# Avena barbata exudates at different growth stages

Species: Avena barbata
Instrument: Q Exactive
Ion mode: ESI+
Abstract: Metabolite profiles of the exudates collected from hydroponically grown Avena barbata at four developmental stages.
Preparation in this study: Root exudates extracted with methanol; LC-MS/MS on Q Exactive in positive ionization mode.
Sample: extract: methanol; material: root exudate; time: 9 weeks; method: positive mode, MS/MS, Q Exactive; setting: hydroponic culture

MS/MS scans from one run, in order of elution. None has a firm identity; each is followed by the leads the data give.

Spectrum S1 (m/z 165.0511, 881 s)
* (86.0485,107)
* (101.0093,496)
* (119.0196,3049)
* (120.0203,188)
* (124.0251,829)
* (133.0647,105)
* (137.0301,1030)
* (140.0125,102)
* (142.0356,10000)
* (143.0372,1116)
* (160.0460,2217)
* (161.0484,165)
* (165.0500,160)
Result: Probably not a sample metabolite as such: magnesium adduct ion, MgC6H9N2O2+. Confidence 0.94.

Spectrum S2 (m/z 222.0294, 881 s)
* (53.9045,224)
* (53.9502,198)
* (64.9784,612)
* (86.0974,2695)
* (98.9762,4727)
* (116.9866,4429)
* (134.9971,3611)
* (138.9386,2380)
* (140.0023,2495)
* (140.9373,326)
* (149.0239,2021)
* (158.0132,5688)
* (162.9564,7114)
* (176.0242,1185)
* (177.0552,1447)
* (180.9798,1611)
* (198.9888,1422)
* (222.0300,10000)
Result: Probably not a sample metabolite as such: calcium adduct ion, CaC5H12NO6+. Confidence 0.59.

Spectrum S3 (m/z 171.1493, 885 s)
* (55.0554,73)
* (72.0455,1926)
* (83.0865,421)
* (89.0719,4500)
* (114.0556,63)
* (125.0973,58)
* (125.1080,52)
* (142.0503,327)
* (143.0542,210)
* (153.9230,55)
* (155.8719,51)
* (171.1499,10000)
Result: Small ions: 89.0719 C3H9N2O+, 83.0865 C6H11+, 72.0455 C3H6NO+. Formula: undetermined. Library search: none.

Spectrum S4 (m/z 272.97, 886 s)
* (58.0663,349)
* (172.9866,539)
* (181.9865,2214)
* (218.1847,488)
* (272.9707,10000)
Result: Likely inorganic or metal-containing ion. Confidence 0.65.

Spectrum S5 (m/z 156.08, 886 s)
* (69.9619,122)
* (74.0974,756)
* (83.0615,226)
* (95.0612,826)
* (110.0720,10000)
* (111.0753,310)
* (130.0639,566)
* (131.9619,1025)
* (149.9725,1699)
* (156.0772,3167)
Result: Small ions: 74.0974 C4H12N+. Formula: undetermined. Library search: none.

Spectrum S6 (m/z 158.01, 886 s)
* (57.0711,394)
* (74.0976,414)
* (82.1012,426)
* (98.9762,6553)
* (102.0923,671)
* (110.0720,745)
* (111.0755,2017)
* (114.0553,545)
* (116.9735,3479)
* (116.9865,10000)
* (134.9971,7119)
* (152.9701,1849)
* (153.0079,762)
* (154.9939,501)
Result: Likely inorganic or metal-containing ion. Confidence 0.80.

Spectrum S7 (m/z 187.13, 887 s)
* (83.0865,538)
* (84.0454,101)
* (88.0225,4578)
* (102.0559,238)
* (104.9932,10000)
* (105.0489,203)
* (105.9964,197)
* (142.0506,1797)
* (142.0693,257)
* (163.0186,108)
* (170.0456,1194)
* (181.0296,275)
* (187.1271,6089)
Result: Formula: undetermined. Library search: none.

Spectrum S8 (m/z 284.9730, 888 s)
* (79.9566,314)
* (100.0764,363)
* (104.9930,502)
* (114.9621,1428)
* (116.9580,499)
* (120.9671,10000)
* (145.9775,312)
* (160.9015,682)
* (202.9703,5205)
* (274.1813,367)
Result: Likely inorganic or metal-containing ion. Confidence 0.80.

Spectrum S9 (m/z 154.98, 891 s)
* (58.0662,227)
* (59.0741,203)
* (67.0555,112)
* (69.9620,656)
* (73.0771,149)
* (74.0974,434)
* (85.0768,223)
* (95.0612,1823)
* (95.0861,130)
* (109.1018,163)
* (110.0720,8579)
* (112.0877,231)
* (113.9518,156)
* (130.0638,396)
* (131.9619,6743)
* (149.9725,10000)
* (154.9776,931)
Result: Likely inorganic or metal-containing ion. A better scan would help confirm this. Confidence 0.78.

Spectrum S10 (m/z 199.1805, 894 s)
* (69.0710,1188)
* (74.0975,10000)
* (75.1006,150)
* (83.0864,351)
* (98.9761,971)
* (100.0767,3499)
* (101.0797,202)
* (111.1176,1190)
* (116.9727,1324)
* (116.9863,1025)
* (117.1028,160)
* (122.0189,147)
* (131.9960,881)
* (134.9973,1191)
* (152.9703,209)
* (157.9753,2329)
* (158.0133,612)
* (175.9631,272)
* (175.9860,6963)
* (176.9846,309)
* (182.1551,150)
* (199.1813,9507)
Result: Small ions: 111.1176 C8H15+, 100.0767 C5H10NO+, 74.0975 C4H12N+. Formula: undetermined. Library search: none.

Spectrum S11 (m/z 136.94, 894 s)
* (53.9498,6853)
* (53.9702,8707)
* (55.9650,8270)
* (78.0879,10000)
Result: Likely inorganic or metal-containing ion. Confidence 0.65.

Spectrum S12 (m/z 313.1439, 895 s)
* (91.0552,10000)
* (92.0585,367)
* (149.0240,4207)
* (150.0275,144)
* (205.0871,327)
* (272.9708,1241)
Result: Small ions: 91.0552 C7H7+. Possible markers: 91.0552 (benzyl or tropylium). Formula: undetermined. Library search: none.

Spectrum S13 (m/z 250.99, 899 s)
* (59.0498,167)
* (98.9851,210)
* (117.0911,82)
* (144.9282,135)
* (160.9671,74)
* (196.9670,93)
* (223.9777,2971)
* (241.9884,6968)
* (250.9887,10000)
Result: Likely inorganic or metal-containing ion. Confidence 0.80.

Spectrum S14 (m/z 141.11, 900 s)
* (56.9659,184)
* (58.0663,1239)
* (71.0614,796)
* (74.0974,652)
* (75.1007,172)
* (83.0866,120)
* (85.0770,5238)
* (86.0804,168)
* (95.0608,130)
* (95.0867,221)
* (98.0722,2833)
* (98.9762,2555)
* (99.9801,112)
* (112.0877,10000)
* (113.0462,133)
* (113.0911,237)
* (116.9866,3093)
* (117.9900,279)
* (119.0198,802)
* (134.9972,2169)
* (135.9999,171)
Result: Formula: undetermined. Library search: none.

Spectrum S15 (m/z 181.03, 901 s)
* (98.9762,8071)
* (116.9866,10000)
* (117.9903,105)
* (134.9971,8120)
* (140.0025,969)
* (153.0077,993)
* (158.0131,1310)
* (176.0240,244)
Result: Probably not a sample metabolite as such: calcium adduct ion, CaC9H10Na+. Confidence 0.95.

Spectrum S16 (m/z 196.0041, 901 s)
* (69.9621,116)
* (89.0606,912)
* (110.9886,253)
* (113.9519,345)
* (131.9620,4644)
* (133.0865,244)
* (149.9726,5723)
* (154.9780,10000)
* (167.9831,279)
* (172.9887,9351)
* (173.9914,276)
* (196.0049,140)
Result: Likely inorganic or metal-containing ion. Confidence 0.80.

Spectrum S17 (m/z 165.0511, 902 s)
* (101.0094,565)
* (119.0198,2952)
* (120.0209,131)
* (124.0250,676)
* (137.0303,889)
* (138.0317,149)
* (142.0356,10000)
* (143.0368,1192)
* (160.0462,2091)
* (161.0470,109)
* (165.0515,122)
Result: Probably not a sample metabolite as such: magnesium adduct ion, MgC6H9N2O2+. Confidence 0.94.

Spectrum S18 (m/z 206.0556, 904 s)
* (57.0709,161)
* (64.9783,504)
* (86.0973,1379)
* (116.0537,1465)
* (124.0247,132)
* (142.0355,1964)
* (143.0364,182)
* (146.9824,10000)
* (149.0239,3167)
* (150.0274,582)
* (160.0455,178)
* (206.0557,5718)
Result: Formula: undetermined. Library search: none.

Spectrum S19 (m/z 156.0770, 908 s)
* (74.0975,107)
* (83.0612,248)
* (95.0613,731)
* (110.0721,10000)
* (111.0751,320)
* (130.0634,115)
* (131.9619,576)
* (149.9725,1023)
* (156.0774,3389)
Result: Small ions: 95.0613 C5H7N2+. Formula: undetermined. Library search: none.

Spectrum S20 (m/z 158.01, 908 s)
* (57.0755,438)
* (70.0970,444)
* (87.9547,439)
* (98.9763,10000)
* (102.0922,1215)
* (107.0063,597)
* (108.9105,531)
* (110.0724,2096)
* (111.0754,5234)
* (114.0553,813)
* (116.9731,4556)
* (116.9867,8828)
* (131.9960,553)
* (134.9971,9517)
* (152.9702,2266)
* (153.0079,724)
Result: Likely inorganic or metal-containing ion. Confidence 0.80.

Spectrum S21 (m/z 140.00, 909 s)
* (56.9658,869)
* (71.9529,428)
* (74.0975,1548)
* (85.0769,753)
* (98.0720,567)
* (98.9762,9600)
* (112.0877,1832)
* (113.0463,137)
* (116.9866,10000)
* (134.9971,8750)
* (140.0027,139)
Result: Likely inorganic or metal-containing ion. Confidence 0.80.

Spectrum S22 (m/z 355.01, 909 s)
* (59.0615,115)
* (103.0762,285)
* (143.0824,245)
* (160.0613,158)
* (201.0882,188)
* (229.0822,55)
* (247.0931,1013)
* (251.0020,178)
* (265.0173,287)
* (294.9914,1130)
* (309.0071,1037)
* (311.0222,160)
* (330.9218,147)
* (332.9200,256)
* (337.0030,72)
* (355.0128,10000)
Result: Small ions: 143.0824 C6H11N2O2+, 103.0762 C5H11O2+. Formula: undetermined. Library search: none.
